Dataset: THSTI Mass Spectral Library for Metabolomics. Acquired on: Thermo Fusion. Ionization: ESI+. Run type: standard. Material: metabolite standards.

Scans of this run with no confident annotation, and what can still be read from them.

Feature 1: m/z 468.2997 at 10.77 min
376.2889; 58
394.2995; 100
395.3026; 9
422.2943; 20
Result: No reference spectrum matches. Formula candidates: C22H46NO7S+ (65% of fragment height).

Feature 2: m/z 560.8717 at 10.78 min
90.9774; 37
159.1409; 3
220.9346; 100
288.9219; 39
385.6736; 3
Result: Likely inorganic or metal-containing ion. Estimated probability 0.80.

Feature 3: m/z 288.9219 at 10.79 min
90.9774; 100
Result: Likely inorganic or metal-containing ion. Estimated probability 0.65.

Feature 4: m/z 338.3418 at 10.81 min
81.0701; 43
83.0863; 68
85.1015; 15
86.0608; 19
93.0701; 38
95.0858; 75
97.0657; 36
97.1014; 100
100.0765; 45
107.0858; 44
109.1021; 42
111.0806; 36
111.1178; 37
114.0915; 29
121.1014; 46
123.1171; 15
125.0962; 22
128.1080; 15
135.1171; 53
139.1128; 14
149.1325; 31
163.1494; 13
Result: Likely formula C22H43NO ([M+H]+, ion C22H44NO+). Class: Fatty Acyls. Estimated probability 0.95.
Annotated peaks: m/z 81.0701 C6H9+; m/z 83.0863 C6H11+; m/z 85.1015 C6H13+; m/z 86.0608 C4H8NO+; m/z 93.0701 C7H9+; m/z 95.0858 C7H11+; m/z 97.0657 C6H9O+; m/z 97.1014 C7H13+; m/z 100.0765 C5H10NO+; m/z 107.0858 C8H11+; m/z 109.1021 C8H13+; m/z 111.0806 C7H11O+; m/z 111.1178 C8H15+; m/z 114.0915 C6H12NO+; m/z 121.1014 C9H13+; m/z 123.1171 C9H15+; m/z 125.0962 C8H13O+; m/z 128.1080 C7H14NO+; m/z 135.1171 C10H15+; m/z 139.1128 C9H15O+; m/z 149.1325 C11H17+; m/z 163.1494 C12H19+

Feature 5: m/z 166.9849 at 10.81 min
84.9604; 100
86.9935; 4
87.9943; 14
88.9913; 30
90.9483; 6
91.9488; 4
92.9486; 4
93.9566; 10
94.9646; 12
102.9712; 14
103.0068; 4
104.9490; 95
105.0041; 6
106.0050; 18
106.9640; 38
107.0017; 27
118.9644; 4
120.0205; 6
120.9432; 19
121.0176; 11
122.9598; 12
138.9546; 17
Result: Likely inorganic or metal-containing ion. Estimated probability 0.80.

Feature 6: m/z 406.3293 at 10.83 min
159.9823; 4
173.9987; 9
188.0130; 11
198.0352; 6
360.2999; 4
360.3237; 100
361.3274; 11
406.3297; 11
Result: Ion formula C23H45NNaO3+; adduct and structure open. A better scan would help confirm this.

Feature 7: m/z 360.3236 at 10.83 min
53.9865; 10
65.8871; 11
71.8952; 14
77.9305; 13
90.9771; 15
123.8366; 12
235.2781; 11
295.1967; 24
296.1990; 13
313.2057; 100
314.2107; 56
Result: Ion formula C22H43NNaO+; adduct and structure open. Another ion of the same compound would help confirm this. Some main peaks are unassigned, so the spectrum may be mixed.

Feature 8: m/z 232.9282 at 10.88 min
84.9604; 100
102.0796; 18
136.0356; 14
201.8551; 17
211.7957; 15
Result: Likely inorganic or metal-containing ion. Estimated probability 0.65.

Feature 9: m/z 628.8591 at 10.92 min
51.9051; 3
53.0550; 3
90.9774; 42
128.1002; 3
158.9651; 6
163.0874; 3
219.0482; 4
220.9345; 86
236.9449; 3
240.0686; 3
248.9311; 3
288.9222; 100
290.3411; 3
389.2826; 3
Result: Likely inorganic or metal-containing ion. Estimated probability 0.80.

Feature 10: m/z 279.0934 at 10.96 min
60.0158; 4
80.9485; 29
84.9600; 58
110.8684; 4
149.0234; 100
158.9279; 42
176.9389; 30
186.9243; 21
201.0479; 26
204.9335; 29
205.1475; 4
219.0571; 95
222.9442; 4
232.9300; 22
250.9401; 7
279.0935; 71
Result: Ion formula C18H16OP+; adduct and structure open. Some main peaks are unassigned, so the spectrum may be mixed.

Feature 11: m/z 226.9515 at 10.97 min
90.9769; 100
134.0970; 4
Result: Likely inorganic or metal-containing ion. Estimated probability 0.65.

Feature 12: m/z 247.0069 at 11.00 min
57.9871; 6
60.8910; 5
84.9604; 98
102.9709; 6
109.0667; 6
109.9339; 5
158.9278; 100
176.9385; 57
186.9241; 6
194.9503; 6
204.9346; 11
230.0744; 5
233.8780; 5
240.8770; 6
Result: Likely inorganic or metal-containing ion. Estimated probability 0.80.

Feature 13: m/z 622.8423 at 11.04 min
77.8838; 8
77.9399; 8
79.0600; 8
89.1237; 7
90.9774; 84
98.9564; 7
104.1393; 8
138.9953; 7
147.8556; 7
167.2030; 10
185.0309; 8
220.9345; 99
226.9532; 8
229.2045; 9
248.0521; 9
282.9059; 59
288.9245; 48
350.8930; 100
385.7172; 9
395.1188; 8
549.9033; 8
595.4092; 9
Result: Likely inorganic or metal-containing ion. Estimated probability 0.80.

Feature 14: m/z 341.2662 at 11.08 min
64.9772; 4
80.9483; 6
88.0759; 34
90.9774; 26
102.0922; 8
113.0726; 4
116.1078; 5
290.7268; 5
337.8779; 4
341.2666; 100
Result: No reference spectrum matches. Formula: undetermined. Small ions: 116.1078 C6H14NO+, 88.0759 C4H10NO+.

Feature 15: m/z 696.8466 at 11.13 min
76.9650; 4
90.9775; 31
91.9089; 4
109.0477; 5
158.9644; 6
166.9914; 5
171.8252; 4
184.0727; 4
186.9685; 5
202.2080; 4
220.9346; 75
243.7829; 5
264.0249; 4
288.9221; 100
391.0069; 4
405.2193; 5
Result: Likely inorganic or metal-containing ion. Estimated probability 0.80.
